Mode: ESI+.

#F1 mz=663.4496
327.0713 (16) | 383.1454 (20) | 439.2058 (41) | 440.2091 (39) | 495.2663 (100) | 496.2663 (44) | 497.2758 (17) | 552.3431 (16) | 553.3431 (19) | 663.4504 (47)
The ion is C42H64O4P+. A better scan would help confirm this. tR 19.6 min.

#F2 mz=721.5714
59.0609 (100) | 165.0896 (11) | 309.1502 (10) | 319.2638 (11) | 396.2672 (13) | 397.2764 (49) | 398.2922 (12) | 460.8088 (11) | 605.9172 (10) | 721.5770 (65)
Tentative composition C45H78NaO5+. Another ion of the same compound would help confirm this. tR 19.5 min.

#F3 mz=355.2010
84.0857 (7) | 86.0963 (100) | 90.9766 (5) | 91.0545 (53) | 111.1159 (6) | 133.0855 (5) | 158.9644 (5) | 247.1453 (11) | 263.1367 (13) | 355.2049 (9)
Low-mass fragments fit 91.0545 C7H7+, 86.0963 C5H12N+. Tentative formulas, best first: C21H27N2O3+ 0.24. tR 19.5 min.

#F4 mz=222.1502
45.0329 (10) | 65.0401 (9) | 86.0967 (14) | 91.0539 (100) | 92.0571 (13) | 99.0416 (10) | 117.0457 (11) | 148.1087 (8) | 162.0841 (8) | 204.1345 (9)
Low-mass fragments fit 91.0539 C7H7+, 86.0967 C5H12N+, 45.0329 C2H5O+. tR 19.5 min.

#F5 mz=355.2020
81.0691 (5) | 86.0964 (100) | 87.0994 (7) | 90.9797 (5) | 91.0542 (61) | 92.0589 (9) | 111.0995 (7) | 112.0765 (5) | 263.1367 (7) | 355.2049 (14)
Low-mass fragments fit 91.0542 C7H7+, 86.0964 C5H12N+. tR 19.5 min.

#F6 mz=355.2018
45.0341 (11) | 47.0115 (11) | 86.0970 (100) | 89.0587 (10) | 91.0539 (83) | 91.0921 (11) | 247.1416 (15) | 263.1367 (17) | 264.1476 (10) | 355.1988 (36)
Low-mass fragments fit 91.0539 C7H7+. tR 19.5 min.

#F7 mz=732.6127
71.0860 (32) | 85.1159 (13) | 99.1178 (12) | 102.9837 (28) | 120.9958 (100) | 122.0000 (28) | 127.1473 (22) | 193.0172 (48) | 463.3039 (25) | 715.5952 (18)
Tentative composition C45H82NO6+. tR 19.5 min.

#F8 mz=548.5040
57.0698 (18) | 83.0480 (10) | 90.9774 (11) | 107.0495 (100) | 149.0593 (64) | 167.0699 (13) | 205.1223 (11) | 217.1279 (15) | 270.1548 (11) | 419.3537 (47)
Tentative composition C35H66NO3+. A better scan would help confirm this. tR 19.6 min.
Ranked candidates for C35H62O3 [M+NH4]+: 0.22 Irganox 1076, CCCCCCCCCCCCCCCCCCOC(=O)CCc1cc(C(C)(C)C)c(O)c(C(C)(C)C)c1; 0.78 something else
Peak assignments: m/z 57.0698 C4H9+; m/z 107.0495 C7H7O+; m/z 149.0593 C9H9O2+; m/z 167.0699 C9H11O3+; m/z 205.1223 C13H17O2+

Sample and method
Sample origin: Nepenthes x ventrata
Instrument: Bruker Daltonics maXis series
Method: diluted 1:10 injection, positive mode
Time: 72 h
Extract: non-polar (MTBE)
Treatment: fed Drosophila melanogaster
Material: leaf blade
Study: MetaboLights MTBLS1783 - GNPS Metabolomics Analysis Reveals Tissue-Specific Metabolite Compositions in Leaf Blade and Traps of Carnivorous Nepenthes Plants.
